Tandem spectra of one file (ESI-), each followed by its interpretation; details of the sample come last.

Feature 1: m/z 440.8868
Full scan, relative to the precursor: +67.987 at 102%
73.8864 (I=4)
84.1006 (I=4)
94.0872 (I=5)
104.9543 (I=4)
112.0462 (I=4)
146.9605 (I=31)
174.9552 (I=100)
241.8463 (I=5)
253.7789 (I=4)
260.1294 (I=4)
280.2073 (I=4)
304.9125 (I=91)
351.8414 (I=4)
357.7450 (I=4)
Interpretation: Likely inorganic or metal-containing ion. This scan alone may not settle the call. Retention 12.1 min. Energy setting: 35.

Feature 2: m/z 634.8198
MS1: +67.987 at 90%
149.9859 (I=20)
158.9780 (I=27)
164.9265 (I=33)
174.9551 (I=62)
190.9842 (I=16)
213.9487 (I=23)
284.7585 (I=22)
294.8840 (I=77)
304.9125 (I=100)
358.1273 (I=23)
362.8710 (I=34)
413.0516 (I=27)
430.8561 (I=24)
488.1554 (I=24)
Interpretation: Likely inorganic or metal-containing ion. Retention 12.1 min. Energy setting: 35.

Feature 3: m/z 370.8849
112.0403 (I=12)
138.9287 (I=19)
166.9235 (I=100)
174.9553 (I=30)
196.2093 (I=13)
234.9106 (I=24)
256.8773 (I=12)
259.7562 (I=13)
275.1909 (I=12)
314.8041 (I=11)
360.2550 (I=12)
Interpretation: Likely inorganic or metal-containing ion. The spectrum may be mixed. Retention 12.1 min. Energy setting: 35.

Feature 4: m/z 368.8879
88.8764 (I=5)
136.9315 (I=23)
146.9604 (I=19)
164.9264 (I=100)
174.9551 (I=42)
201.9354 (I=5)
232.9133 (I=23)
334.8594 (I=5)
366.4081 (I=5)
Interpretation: Likely inorganic or metal-containing ion. The spectrum may be mixed. Retention 12.1 min. Energy setting: 35.

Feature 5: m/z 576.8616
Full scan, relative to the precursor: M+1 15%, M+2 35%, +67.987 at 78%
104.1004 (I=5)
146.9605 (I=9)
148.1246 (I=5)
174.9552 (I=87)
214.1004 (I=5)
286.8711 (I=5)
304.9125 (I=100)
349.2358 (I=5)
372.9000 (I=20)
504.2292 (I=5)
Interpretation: Likely inorganic or metal-containing ion. Retention 12.1 min. Energy setting: 35.

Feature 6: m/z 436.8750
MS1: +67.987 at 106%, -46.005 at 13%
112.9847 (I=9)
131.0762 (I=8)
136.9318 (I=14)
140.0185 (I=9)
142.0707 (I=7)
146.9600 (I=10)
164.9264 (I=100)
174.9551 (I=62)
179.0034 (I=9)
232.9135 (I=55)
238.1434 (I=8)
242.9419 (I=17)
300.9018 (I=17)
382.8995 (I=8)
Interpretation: Likely inorganic or metal-containing ion. Retention 12.1 min. Energy setting: 35.

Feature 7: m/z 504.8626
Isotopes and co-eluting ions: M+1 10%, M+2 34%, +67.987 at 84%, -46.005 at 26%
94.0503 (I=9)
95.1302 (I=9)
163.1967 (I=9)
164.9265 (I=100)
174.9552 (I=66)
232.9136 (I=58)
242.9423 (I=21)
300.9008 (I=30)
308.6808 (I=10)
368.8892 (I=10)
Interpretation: Likely inorganic or metal-containing ion. Retention 12.1 min. Energy setting: 35.

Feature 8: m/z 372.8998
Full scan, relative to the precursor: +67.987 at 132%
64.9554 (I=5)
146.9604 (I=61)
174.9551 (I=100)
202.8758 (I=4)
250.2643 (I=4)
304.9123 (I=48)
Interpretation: Likely inorganic or metal-containing ion. Retention 12.1 min. Energy setting: 35.

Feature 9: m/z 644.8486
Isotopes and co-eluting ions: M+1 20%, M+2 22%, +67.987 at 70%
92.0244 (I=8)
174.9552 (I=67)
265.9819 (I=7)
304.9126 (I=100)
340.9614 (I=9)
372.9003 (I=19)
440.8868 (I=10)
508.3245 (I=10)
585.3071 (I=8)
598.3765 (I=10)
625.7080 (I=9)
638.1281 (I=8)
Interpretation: Likely inorganic or metal-containing ion. Retention 12.1 min. Energy setting: 35.

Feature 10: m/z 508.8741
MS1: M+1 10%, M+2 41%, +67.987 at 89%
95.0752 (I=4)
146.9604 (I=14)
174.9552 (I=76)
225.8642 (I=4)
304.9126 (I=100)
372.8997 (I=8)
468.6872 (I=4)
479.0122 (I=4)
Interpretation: Likely inorganic or metal-containing ion. Retention 12.1 min. Energy setting: 35.

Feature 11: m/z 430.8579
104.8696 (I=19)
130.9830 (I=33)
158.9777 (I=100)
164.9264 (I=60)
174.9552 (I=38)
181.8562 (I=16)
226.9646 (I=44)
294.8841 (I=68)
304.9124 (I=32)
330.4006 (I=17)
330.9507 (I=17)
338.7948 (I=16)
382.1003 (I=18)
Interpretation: Likely inorganic or metal-containing ion. The spectrum may be mixed. Retention 12.1 min. Energy setting: 35.

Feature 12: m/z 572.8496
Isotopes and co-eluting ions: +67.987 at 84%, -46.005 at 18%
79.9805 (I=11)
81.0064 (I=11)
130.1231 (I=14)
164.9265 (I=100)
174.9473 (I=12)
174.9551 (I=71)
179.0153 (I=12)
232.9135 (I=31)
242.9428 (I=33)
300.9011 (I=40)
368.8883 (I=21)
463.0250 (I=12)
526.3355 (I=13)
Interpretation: Likely inorganic or metal-containing ion. Retention 12.1 min. Energy setting: 35.

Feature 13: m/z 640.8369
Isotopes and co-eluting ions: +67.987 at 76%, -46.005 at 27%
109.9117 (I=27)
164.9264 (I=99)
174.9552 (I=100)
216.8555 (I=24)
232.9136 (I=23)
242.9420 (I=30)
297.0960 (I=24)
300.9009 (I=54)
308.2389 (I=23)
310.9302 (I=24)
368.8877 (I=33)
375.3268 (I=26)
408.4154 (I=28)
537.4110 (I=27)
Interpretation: Likely inorganic or metal-containing ion. Retention 12.1 min. Energy setting: 35.

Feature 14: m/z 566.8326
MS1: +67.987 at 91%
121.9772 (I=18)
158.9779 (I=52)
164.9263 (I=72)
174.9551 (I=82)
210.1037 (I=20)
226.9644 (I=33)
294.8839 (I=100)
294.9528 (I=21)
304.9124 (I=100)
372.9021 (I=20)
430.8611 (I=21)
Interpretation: Likely inorganic or metal-containing ion. Retention 12.1 min. Energy setting: 35.

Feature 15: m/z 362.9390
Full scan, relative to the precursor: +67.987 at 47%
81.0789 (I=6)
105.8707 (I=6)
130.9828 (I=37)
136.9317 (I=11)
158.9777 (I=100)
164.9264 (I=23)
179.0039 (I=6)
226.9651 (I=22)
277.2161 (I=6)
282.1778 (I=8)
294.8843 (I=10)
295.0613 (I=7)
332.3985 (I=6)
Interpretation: Likely inorganic or metal-containing ion. Retention 12.1 min. Energy setting: 35.

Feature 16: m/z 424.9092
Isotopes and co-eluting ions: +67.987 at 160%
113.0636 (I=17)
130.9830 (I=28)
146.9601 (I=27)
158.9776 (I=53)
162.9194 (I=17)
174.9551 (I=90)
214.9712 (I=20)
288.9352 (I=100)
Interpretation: Likely inorganic or metal-containing ion. Retention 12.1 min. Energy setting: 35.

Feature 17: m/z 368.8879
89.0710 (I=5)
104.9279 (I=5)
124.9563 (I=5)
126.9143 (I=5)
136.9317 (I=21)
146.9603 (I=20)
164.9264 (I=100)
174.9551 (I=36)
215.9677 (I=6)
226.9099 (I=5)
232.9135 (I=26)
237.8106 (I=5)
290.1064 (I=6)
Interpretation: Likely inorganic or metal-containing ion. The spectrum may be mixed. Retention 12.1 min. Energy setting: 35.

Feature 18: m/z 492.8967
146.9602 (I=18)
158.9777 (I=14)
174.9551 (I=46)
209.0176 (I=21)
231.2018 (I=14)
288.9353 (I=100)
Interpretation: Likely inorganic or metal-containing ion. The spectrum may be mixed. Retention 12.1 min. Energy setting: 35.

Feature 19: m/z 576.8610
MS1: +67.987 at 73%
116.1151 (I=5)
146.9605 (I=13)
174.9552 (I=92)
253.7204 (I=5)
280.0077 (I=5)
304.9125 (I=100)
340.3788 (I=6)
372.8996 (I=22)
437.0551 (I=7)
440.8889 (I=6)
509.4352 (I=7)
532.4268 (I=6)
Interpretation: Likely inorganic or metal-containing ion. Retention 12.1 min. Energy setting: 35.

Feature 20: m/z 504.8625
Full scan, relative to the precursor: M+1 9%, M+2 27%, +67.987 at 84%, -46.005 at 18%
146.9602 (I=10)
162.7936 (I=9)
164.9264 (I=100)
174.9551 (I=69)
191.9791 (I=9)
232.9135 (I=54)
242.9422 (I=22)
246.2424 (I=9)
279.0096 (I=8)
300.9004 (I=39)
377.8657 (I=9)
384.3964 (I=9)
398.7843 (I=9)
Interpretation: Likely inorganic or metal-containing ion. Retention 12.1 min. Energy setting: 35.

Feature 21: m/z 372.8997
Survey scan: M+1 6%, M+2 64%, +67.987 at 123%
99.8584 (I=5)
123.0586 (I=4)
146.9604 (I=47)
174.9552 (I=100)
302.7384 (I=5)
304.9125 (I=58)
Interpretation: Likely inorganic or metal-containing ion. Retention 12.1 min. Energy setting: 35.

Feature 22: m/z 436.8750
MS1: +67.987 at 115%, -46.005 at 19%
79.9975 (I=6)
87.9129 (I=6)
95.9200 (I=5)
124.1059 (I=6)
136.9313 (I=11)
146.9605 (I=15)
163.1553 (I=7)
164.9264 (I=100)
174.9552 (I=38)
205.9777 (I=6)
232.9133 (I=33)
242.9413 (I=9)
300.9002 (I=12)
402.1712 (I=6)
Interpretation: Likely inorganic or metal-containing ion. Retention 12.1 min. Energy setting: 35.

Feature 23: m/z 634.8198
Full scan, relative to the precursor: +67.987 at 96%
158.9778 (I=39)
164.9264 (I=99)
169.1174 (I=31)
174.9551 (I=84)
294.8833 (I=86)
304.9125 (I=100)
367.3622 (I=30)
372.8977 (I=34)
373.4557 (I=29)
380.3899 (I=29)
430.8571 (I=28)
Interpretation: Likely inorganic or metal-containing ion. Retention 12.1 min. Energy setting: 35.

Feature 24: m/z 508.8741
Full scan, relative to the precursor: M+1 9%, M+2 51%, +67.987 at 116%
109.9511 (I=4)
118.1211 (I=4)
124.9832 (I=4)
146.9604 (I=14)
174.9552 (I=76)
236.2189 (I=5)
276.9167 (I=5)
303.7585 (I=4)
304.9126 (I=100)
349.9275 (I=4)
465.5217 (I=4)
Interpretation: Likely inorganic or metal-containing ion. Retention 12.2 min. Energy setting: 35.

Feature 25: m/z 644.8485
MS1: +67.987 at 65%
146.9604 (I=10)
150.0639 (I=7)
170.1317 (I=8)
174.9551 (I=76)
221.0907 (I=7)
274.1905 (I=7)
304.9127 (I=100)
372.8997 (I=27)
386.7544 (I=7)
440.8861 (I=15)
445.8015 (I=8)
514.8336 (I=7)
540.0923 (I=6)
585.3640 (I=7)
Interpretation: Likely inorganic or metal-containing ion. Retention 12.2 min. Energy setting: 35.

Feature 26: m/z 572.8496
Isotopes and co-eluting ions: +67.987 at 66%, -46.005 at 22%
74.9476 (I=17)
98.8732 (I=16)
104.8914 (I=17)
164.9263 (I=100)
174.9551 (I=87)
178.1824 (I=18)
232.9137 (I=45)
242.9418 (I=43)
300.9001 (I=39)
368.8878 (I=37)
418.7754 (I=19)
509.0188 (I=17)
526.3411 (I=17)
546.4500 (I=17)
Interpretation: Likely inorganic or metal-containing ion. Retention 12.2 min. Energy setting: 35.

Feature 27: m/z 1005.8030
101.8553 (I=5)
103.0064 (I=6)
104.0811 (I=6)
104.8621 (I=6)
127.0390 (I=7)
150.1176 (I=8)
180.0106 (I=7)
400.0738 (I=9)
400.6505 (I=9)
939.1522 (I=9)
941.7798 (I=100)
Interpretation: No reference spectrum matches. Formula: undetermined. Precursor loses CH2O2 + H2O to 941.7798. Retention 12.2 min. Energy setting: 35.

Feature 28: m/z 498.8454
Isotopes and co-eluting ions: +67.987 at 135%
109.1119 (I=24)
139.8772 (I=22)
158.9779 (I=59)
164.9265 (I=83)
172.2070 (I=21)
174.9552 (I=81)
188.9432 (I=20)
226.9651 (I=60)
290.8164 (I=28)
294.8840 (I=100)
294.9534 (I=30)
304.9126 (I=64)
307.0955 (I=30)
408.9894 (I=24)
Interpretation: Likely inorganic or metal-containing ion. Retention 12.2 min. Energy setting: 35.

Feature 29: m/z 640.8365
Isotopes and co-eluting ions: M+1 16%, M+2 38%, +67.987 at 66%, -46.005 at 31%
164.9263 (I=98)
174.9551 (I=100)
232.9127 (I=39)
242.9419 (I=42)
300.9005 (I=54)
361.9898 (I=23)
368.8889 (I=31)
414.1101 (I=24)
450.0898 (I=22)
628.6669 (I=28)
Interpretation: Likely inorganic or metal-containing ion. Retention 12.2 min. Energy setting: 35.

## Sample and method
Source: Homo sapiens
Instrument: Obitrap ID-X Tribrid
Sample: time: 872 days post-mortem; material: tibial bone; decomposition stage: Skeletonised; clinical group: deceased body donor; method: HILIC, negative ESI, metabolomics
Project: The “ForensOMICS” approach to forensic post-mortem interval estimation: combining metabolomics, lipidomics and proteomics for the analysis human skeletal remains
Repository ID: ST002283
